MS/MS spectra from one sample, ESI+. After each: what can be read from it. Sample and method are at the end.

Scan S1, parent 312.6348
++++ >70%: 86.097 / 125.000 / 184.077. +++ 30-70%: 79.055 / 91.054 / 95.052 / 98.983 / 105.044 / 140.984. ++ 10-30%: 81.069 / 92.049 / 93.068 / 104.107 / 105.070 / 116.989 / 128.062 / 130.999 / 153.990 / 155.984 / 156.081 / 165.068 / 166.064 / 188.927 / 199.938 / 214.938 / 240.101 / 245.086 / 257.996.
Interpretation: Low-mass fragments fit 105.070 C8H9+, 105.044 C6H5N2+, 104.107 C5H14NO+, 92.049 C6H6N+, 91.054 C7H7+, 86.097 C5H12N+, 79.055 C6H7+. Elutes at 2.9 min.

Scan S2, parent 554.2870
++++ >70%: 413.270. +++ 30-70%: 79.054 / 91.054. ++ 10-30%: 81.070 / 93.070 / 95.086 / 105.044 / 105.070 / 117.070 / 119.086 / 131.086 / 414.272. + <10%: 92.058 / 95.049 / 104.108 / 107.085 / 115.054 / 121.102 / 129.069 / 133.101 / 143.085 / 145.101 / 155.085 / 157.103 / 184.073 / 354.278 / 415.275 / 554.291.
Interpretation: Low-mass fragments fit 145.101 C11H13+, 143.085 C11H11+, 133.101 C10H13+, 121.102 C9H13+, 119.086 C9H11+, 117.070 C9H9+, 107.085 C8H11+, 105.070 C8H9+, 105.044 C6H5N2+, 95.086 C7H11+, 93.070 C7H9+, 91.054 C7H7+, 81.070 C6H9+, 79.054 C6H7+. Ranked ion formulas (unconfirmed): C30H40N3O7+ (89% of fragment height). Elutes at 2.9 min.

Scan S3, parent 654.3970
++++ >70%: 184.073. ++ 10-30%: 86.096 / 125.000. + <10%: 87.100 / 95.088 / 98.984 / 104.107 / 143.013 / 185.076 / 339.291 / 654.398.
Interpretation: Ion formula probably C31H61NO11P+. This ion alone may not settle the call. Confidence 0.72. Elutes at 2.9 min.
Fragment ions: m/z 86.096 C5H12N+ | m/z 98.984 H4O4P+ | m/z 104.107 C5H14NO+ | m/z 654.398 precursor

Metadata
Mass spectrometer: maXis
Run details: run type: pooled QC
Data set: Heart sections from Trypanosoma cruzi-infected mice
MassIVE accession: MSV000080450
